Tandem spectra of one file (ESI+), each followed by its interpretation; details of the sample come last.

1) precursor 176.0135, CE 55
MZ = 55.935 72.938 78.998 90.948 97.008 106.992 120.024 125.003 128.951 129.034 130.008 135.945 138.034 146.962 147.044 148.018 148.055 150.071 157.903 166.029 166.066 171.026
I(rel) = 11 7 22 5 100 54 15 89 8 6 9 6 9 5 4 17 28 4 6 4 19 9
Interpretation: Neutral losses: CO to 148.018. No confident formula. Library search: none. RT 0.6 min.

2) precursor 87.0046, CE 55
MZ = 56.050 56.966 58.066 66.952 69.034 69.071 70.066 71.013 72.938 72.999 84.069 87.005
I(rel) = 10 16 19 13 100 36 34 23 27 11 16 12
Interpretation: No confident formula. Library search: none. The spectrum may be mixed. RT 0.7 min.

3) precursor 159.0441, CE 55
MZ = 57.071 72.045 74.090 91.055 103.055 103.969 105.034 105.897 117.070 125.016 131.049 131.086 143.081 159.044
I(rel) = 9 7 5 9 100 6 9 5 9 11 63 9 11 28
assignment = - - - - [C8H7+ loss of C2O2] - [C7H5O+ loss of C3H2O] - - - [C9H7O+ loss of CO] - - [precursor]
Interpretation: Best ion formula, uncertain: C10H7O2+. The call may need more than this one scan. (p = 0.84). RT 0.3 min.
Chance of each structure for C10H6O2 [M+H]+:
- 25% 1,4-Naphthoquinone, O=C1C=CC(=O)c2ccccc21
- 15% 1,2-Naphthoquinone, O=C1C=Cc2ccccc2C1=O
- 60% none of these

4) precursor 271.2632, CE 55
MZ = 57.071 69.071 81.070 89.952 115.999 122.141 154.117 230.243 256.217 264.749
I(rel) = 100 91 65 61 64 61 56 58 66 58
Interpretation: Composition C17H35O2+; not identified further. Much of the strong signal is not assigned to this ion. RT 0.4 min.

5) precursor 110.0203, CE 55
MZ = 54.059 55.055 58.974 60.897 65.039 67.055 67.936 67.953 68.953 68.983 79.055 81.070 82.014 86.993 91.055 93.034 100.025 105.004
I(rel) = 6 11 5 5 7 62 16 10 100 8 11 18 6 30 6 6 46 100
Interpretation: Small ions: 65.039 C5H5+. No confident formula. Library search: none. RT 0.6 min.

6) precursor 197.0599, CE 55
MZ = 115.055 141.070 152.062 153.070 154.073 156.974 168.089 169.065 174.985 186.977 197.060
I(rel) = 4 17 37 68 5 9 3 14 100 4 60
assignment = - [C11H9+ loss of C2O2] [C12H8+•] [C12H9+ loss of CO2] - - - [C12H9O+ loss of CO] - - [precursor]
Interpretation: Likely formula C13H8O2 ([M+H]+, ion C13H9O2+). (p = 0.85). RT 0.6 min.
Chance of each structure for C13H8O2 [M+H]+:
- 32% 6H-benzo[c]chromen-6-one, O=c1oc2ccccc2c2ccccc12
- 5% 3-methylideneazuleno[4,5-b]furan-2-one, C=c1c(=O)oc2c1cccc1cccc12
- 63% none of these

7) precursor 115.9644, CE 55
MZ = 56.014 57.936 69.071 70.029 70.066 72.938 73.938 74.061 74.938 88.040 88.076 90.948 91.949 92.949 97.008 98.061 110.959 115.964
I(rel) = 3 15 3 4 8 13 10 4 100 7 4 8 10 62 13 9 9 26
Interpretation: No confident formula. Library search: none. RT 0.8 min.

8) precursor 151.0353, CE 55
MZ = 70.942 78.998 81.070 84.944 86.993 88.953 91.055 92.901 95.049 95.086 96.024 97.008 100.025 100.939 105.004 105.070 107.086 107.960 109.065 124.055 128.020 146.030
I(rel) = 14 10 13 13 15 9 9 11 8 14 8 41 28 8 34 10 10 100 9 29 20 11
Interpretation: Small ions: 95.049 C6H7O+. No confident formula. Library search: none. RT 0.6 min.

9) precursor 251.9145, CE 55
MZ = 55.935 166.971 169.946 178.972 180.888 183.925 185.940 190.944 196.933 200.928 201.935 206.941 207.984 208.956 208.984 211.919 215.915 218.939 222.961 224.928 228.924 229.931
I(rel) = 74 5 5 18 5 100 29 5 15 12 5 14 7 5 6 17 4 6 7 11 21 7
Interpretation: Likely inorganic or metal-containing ion. (p = 0.80). RT 0.6 min.

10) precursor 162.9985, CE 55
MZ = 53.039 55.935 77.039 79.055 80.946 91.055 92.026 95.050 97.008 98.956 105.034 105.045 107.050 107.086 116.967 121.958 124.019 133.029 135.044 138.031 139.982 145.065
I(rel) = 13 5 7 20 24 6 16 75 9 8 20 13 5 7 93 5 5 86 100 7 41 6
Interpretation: No confident formula. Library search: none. The spectrum may be mixed. RT 0.7 min.

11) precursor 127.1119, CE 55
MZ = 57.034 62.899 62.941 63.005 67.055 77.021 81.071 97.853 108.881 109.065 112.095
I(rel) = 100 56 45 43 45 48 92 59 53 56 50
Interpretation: Likely formula C8H14O ([M+H]+, ion C8H15O+). Much of the strong signal is not assigned to this ion. RT 0.3 min.

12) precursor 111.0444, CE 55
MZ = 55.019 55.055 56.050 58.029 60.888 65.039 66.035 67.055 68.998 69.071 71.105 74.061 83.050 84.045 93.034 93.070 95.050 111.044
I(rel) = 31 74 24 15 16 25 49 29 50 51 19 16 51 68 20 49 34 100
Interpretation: Likely formula C6H6O2 ([M+H]+, ion C6H7O2+). The spectrum may be mixed. RT 0.3 min.

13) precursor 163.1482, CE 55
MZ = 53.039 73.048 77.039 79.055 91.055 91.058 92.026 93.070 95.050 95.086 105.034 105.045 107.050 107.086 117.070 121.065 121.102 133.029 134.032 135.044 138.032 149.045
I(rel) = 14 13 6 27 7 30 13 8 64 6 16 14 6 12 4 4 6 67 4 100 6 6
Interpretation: Best ion formula, uncertain: C12H19+. The call may need more than this one scan. Much of the strong signal is not assigned to this ion. The spectrum may be mixed. RT 0.5 min.

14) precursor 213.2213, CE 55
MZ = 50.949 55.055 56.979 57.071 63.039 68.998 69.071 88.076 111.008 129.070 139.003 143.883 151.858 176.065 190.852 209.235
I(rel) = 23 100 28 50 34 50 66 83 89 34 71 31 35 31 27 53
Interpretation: Best ion formula, uncertain: C14H29O+. The call may need more than this one scan. Much of the strong signal is not assigned to this ion. The spectrum may be mixed. RT 0.3 min.

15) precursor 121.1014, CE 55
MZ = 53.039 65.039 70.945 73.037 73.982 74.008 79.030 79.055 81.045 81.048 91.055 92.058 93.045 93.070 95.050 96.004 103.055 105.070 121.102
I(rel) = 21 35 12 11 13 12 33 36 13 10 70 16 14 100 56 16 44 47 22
assignment = [C4H5+ loss of C5H8] [C5H5+ loss of C4H8] - - - - - [C6H7+ loss of C3H6] - - [C7H7+ loss of C2H6] - - [C7H9+ loss of C2H4] - - - [C8H9+ loss of CH4] [precursor]
Interpretation: Composition C9H13+; not identified further. A better scan would help confirm this. (p = 0.98) The spectrum may be mixed. RT 0.5 min.
Chance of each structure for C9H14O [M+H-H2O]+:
- 12% 2-methylocta-3,5,7-trien-2-ol, C=CC=CC=CC(C)(C)O
- 8% nona-3,5,7-trien-2-ol, CC=CC=CC=CC(C)O
- 4% 2,6-dimethylhept-5-en-3-yn-2-ol, CC(C)=CC#CC(C)(C)O
- 76% none of these

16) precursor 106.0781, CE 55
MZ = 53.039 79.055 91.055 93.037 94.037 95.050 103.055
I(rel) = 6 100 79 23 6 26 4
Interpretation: Small ions: 91.055 C7H7+, 79.055 C6H7+. Commonly read as 91.055 (benzyl or tropylium), though other structures fit. No confident formula. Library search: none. RT 0.3 min.

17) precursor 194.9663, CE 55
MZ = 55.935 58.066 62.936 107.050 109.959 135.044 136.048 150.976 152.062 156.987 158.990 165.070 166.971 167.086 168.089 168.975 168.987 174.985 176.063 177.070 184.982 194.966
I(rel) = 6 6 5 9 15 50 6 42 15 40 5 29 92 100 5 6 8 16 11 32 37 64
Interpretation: Neutral losses: CO to 166.971, CO2 to 150.976. No confident formula. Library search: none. The spectrum may be mixed. RT 0.7 min.

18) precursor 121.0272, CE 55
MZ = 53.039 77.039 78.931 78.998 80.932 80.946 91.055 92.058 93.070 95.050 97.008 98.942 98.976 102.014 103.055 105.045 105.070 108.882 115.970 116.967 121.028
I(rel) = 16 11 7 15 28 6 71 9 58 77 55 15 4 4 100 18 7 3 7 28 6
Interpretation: Small ions: 77.039 C6H5+. No confident formula. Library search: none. The spectrum may be mixed. RT 0.7 min.

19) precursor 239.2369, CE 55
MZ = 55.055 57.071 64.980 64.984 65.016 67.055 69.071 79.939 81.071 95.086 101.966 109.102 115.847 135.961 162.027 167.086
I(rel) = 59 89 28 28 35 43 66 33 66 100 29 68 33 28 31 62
assignment = [C4H7+ loss of C12H24O] [C4H9+ loss of C12H22O] - - - [C5H7+ loss of C11H24O] [C5H9+ loss of C11H22O] - [C6H9+ loss of C10H22O] [C7H11+ loss of C9H20O] - [C8H13+ loss of C8H18O] - - - -
Interpretation: Likely formula C16H30O ([M+H]+, ion C16H31O+). (p = 0.74). RT 0.3 min.
Chance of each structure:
- 19% Muscone, CC1CCCCCCCCCCCCC(=O)C1 as [M+H]+
- 3% Palmitic acid, CCCCCCCCCCCCCCCC(=O)O as [M+H-H2O]+
- 78% none of these

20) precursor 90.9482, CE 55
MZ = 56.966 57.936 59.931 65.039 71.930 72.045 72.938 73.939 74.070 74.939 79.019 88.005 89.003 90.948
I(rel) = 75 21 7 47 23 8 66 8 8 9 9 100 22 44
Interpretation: Neutral losses: H2O to 72.938. No confident formula. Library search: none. The spectrum may be mixed. RT 0.7 min.

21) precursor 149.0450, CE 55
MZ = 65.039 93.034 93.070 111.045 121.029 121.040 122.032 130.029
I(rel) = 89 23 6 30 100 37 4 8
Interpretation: Small ions: 121.040 C6H5N2O+, 111.045 C6H7O2+. No confident formula. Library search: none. The spectrum may be mixed. RT 0.3 min.

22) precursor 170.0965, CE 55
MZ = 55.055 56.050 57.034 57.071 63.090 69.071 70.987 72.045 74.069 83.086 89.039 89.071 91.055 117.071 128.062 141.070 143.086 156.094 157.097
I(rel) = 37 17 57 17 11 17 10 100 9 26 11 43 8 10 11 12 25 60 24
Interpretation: Best ion formula, uncertain: C12H12N+. The call may need more than this one scan. Much of the strong signal is not assigned to this ion. RT 0.3 min.

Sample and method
Species: Bacteroides fragilis
MS platform: Thermo Q-Exactive HF
Run details: treatment: 13C-labelled inulin tracer; time: 24 h; method: Fmoc-derivatization-LC-HRMS; material: microbial cells; strain: ATCC 25285
Study: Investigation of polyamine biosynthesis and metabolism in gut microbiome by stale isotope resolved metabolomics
